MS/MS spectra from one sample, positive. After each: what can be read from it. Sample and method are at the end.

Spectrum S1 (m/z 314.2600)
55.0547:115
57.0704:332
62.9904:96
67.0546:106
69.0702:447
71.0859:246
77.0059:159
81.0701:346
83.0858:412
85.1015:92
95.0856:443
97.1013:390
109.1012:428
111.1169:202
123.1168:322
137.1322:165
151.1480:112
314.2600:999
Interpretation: Fragments with one fitting formula: 151.1480 C11H19+, 137.1322 C10H17+, 123.1168 C9H15+, 111.1169 C8H15+, 109.1012 C8H13+, 97.1013 C7H13+, 95.0856 C7H11+, 85.1015 C6H13+, 83.0858 C6H11+, 81.0701 C6H9+, 71.0859 C5H11+, 69.0702 C5H9+, 67.0546 C5H7+, 57.0704 C4H9+, 55.0547 C4H7+. Formula: undetermined. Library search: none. Elutes at 450 s.

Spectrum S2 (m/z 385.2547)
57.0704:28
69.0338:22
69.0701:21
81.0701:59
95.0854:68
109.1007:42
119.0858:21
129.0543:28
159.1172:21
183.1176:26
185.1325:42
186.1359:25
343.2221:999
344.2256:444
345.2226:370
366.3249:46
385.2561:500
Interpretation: Fragments with one fitting formula: 95.0854 C7H11+, 81.0701 C6H9+. Formula: undetermined. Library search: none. Elutes at 452 s.

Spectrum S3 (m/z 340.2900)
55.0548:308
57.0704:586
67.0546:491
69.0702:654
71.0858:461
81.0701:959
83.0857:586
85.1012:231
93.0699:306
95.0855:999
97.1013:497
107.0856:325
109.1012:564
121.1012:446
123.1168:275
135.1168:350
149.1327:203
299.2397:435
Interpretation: Fragments with one fitting formula: 135.1168 C10H15+, 123.1168 C9H15+, 121.1012 C9H13+, 109.1012 C8H13+, 107.0856 C8H11+, 97.1013 C7H13+, 95.0855 C7H11+, 93.0699 C7H9+, 85.1012 C6H13+, 83.0857 C6H11+, 81.0701 C6H9+, 71.0858 C5H11+, 69.0702 C5H9+, 67.0546 C5H7+, 57.0704 C4H9+, 55.0548 C4H7+. Formula: undetermined. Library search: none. Elutes at 455 s.

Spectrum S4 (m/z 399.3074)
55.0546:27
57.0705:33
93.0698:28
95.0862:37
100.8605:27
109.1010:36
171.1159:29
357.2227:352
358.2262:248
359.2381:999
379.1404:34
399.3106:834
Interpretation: Composition C21H44NaO5+; not identified further. This ion alone may not settle the call. Some main peaks are unassigned, so the spectrum may be mixed. Elutes at 456 s.

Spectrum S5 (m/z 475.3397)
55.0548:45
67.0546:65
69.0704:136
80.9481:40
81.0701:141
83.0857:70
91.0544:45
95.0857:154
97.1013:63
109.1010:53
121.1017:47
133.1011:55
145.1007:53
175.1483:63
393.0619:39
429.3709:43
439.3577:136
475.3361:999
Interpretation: Fragments with one fitting formula: 145.1007 C11H13+, 133.1011 C10H13+, 121.1017 C9H13+, 109.1010 C8H13+, 97.1013 C7H13+, 95.0857 C7H11+, 91.0544 C7H7+, 83.0857 C6H11+, 81.0701 C6H9+, 69.0704 C5H9+, 67.0546 C5H7+, 55.0548 C4H7+. Commonly read as 91.0544 (benzyl or tropylium), though other structures fit. Formula: undetermined. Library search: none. Elutes at 460 s.

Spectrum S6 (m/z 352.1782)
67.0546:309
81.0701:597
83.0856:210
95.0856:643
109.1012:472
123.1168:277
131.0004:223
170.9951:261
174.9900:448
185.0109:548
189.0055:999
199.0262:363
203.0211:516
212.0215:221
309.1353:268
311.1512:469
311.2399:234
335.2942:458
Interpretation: Fragments with one fitting formula: 123.1168 C9H15+, 109.1012 C8H13+, 95.0856 C7H11+, 83.0856 C6H11+, 81.0701 C6H9+, 67.0546 C5H7+. Formula: undetermined. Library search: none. Elutes at 464 s.

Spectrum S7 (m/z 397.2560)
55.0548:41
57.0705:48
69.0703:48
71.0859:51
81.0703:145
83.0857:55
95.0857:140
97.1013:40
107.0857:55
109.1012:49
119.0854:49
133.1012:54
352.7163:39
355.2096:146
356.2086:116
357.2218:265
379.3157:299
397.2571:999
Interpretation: Precursor loses C3H6 to 355.2096. Fragments with one fitting formula: 133.1012 C10H13+, 119.0854 C9H11+, 109.1012 C8H13+, 107.0857 C8H11+, 97.1013 C7H13+, 95.0857 C7H11+, 83.0857 C6H11+, 81.0703 C6H9+, 71.0859 C5H11+, 69.0703 C5H9+, 57.0705 C4H9+, 55.0548 C4H7+. Formula: undetermined. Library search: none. Elutes at 466 s.

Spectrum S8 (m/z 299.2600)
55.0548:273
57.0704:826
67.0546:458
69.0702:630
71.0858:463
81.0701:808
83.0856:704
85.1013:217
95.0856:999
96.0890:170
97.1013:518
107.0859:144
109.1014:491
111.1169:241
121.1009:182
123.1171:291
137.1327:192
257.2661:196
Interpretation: Fragments with one fitting formula: 137.1327 C10H17+, 123.1171 C9H15+, 111.1169 C8H15+, 109.1014 C8H13+, 97.1013 C7H13+, 95.0856 C7H11+, 85.1013 C6H13+, 83.0856 C6H11+, 81.0701 C6H9+, 71.0858 C5H11+, 69.0702 C5H9+, 67.0546 C5H7+, 57.0704 C4H9+, 55.0548 C4H7+. Formula: undetermined. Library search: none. Elutes at 476 s.

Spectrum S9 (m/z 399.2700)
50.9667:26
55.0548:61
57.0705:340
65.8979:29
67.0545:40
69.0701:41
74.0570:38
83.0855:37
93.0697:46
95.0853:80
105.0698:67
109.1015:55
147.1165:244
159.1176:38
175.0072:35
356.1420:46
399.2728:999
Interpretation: Fragments with one fitting formula: 147.1165 C11H15+, 109.1015 C8H13+, 105.0698 C8H9+, 95.0853 C7H11+, 93.0697 C7H9+, 83.0855 C6H11+, 69.0701 C5H9+, 67.0545 C5H7+, 57.0705 C4H9+, 55.0548 C4H7+. Ranked ion formulas (unconfirmed): C17H39N2O8+ 0.13. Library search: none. Elutes at 487 s.

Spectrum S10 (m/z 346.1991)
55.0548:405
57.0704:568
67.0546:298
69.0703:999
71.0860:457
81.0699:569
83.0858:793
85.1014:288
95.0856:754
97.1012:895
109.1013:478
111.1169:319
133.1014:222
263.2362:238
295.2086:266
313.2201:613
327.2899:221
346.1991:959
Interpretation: Fragments with one fitting formula: 133.1014 C10H13+, 111.1169 C8H15+, 109.1013 C8H13+, 97.1012 C7H13+, 95.0856 C7H11+, 85.1014 C6H13+, 83.0858 C6H11+, 81.0699 C6H9+, 71.0860 C5H11+, 69.0703 C5H9+, 67.0546 C5H7+, 57.0704 C4H9+, 55.0548 C4H7+. Formula: undetermined. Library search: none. Elutes at 487 s.

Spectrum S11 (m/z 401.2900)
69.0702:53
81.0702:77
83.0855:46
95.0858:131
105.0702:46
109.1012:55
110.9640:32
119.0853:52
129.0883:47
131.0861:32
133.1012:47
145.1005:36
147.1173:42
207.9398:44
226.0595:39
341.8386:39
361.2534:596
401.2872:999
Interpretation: Fragments with one fitting formula: 147.1173 C11H15+, 133.1012 C10H13+, 131.0861 C10H11+, 119.0853 C9H11+, 109.1012 C8H13+, 105.0702 C8H9+, 95.0858 C7H11+, 83.0855 C6H11+, 81.0702 C6H9+, 69.0702 C5H9+. Formula: undetermined. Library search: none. Elutes at 492 s.

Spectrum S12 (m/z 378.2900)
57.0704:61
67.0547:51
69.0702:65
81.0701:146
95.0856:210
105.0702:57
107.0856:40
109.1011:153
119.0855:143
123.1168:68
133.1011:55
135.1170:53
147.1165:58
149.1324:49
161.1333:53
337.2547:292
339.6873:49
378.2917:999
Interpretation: Fragments with one fitting formula: 149.1324 C11H17+, 147.1165 C11H15+, 135.1170 C10H15+, 133.1011 C10H13+, 123.1168 C9H15+, 119.0855 C9H11+, 109.1011 C8H13+, 107.0856 C8H11+, 105.0702 C8H9+, 95.0856 C7H11+, 81.0701 C6H9+, 69.0702 C5H9+, 67.0547 C5H7+, 57.0704 C4H9+. Formula: undetermined. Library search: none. Elutes at 492 s.

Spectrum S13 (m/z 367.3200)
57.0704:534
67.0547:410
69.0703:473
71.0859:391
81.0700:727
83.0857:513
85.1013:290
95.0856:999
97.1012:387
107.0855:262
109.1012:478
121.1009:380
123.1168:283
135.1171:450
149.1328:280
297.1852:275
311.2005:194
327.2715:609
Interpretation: Likely the lipid MG 20:1 (C23H44O4, [M+H-H2O]+). Elutes at 493 s.
Annotated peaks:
57.0704 C4H9+
67.0547 C5H7+
69.0703 C5H9+
71.0859 C5H11+
81.0700 C6H9+
83.0857 C6H11+
85.1013 C6H13+
95.0856 C7H11+
97.1012 C7H13+
107.0855 C8H11+
109.1012 C8H13+
121.1009 C9H13+
123.1168 C9H15+
135.1171 C10H15+
149.1328 C11H17+

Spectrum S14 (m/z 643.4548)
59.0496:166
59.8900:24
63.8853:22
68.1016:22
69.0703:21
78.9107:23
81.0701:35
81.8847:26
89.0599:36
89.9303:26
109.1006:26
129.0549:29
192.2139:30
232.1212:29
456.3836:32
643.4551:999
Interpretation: Fragments with one fitting formula: 129.0549 C6H9O3+, 109.1006 C8H13+, 89.0599 C4H9O2+, 81.0701 C6H9+, 69.0703 C5H9+, 59.0496 C3H7O+. Commonly read as 89.0599 (polyethylene glycol unit), though other structures fit. Formula: undetermined. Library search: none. Elutes at 497 s.

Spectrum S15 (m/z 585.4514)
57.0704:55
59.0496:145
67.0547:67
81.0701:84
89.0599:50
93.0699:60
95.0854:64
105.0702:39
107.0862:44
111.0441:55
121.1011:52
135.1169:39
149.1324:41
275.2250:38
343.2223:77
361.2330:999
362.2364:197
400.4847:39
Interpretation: Fragments with one fitting formula: 121.1011 C9H13+, 111.0441 C6H7O2+, 95.0854 C7H11+, 93.0699 C7H9+, 81.0701 C6H9+, 67.0547 C5H7+, 59.0496 C3H7O+, 57.0704 C4H9+. Formula: undetermined. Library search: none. Elutes at 497 s.

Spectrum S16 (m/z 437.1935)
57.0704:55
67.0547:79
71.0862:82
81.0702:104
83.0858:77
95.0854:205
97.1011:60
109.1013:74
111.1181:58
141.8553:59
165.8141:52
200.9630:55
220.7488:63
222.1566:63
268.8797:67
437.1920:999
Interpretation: Tentative composition C24H30NaO6+. Elutes at 512 s.
Annotated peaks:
57.0704 C4H9+
67.0547 C5H7+
71.0862 C5H11+
81.0702 C6H9+
83.0858 C6H11+
95.0854 C7H11+
97.1011 C7H13+
109.1013 C8H13+
437.1920 C24H30NaO6+ precursor

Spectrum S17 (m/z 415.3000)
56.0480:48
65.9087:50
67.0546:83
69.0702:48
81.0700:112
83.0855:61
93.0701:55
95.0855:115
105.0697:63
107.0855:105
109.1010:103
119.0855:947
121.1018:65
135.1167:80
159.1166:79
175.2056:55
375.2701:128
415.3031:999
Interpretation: Ranked ion formulas (unconfirmed): C30H39O+ 0.84. If C30H39O+: assigned ions: 159.1166 C12H15+, 135.1167 C10H15+, 121.1018 C9H13+, 119.0855 C9H11+, 109.1010 C8H13+, 107.0855 C8H11+, 105.0697 C8H9+, 95.0855 C7H11+, 93.0701 C7H9+, 83.0855 C6H11+, 81.0700 C6H9+, 69.0702 C5H9+, 67.0546 C5H7+. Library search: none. Elutes at 521 s.

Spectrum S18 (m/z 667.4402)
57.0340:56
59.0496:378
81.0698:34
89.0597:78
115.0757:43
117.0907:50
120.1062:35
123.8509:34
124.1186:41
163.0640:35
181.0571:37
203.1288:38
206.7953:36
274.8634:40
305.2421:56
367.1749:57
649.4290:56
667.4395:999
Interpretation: Precursor loses H2O to 649.4290. Fragments with one fitting formula: 117.0907 C6H13O2+, 115.0757 C6H11O2+, 89.0597 C4H9O2+, 81.0698 C6H9+, 59.0496 C3H7O+, 57.0340 C3H5O+. Commonly read as 89.0597 (polyethylene glycol unit), though other structures fit. Formula: undetermined. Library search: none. Elutes at 531 s.

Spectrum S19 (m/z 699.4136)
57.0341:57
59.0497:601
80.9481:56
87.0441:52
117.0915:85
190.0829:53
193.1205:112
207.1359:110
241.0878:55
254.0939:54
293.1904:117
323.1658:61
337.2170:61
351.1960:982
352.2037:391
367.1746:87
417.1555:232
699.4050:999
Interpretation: Fragments with one fitting formula: 117.0915 C6H13O2+, 87.0441 C4H7O2+, 59.0497 C3H7O+. Formula: undetermined. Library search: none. Elutes at 533 s.

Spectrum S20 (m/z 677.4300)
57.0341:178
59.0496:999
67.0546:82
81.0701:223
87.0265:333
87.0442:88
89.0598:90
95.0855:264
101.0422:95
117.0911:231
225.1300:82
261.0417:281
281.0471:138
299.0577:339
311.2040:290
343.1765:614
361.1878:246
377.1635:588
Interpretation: Fragments with one fitting formula: 117.0911 C6H13O2+, 95.0855 C7H11+, 89.0598 C4H9O2+, 87.0442 C4H7O2+, 81.0701 C6H9+, 67.0546 C5H7+, 59.0496 C3H7O+, 57.0341 C3H5O+. Formula: undetermined. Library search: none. Elutes at 533 s.

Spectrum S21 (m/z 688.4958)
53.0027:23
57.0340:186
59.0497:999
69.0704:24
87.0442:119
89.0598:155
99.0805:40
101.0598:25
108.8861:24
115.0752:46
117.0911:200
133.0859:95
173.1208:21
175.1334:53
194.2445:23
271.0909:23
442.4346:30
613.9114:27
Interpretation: Tentative composition C37H70NO10+. Elutes at 534 s.
Annotated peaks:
57.0340 C3H5O+
59.0497 C3H7O+
87.0442 C4H7O2+
99.0805 C6H11O+
115.0752 C6H11O2+
117.0911 C6H13O2+
175.1334 C9H19O3+

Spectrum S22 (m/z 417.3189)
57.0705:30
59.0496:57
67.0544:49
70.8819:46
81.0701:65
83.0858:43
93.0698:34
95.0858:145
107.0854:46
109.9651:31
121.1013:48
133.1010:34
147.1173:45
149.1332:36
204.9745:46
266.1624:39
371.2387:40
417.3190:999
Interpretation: Fragments with one fitting formula: 147.1173 C11H15+, 133.1010 C10H13+, 121.1013 C9H13+, 107.0854 C8H11+, 95.0858 C7H11+, 93.0698 C7H9+, 83.0858 C6H11+, 81.0701 C6H9+, 67.0544 C5H7+, 59.0496 C3H7O+, 57.0705 C4H9+. Formula: undetermined. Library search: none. Elutes at 538 s.

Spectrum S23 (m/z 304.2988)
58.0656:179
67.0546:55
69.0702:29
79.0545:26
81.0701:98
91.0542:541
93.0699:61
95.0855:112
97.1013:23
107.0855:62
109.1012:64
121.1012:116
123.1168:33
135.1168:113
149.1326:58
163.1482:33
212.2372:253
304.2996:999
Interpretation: Fragments with one fitting formula: 163.1482 C12H19+, 149.1326 C11H17+, 135.1168 C10H15+, 123.1168 C9H15+, 121.1012 C9H13+, 109.1012 C8H13+, 107.0855 C8H11+, 95.0855 C7H11+, 93.0699 C7H9+, 91.0542 C7H7+, 81.0701 C6H9+, 69.0702 C5H9+, 67.0546 C5H7+, 58.0656 C3H8N+. Commonly read as 91.0542 (benzyl or tropylium), though other structures fit. Ranked ion formulas (unconfirmed): C21H38N+ 0.47. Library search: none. Elutes at 542 s.

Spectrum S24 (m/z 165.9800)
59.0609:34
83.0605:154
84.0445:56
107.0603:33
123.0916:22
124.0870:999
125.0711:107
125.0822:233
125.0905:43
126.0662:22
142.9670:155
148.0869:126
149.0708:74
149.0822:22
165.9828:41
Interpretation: Formula: undetermined. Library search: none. Elutes at 546 s.

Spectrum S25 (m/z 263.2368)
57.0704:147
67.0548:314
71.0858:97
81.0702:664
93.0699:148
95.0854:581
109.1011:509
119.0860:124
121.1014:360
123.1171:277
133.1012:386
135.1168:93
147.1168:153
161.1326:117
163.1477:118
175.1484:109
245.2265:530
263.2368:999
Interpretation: Composition C18H31O+; not identified further. Likely class: Fatty Acyls. Elutes at 546 s.
Annotated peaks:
57.0704 C4H9+
67.0548 C5H7+
71.0858 C5H11+
81.0702 C6H9+
93.0699 C7H9+
95.0854 C7H11+
109.1011 C8H13+
119.0860 C9H11+
121.1014 C9H13+
123.1171 C9H15+
133.1012 C10H13+
135.1168 C10H15+
147.1168 C11H15+
161.1326 C12H17+
163.1477 C12H19+
175.1484 C13H19+
245.2265 C18H29+
263.2368 C18H31O+ precursor

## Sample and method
Sample origin: Mus musculus
Mass spectrometer: Q Exactive
Preparation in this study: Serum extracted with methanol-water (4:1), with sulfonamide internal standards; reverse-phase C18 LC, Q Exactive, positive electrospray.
Strain: C57BL/6N
Material: serum
Extract: methanol-water (4:1)
Method: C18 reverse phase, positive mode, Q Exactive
Treatment: sleep deprivation
Data set: ONR Primary - plasma
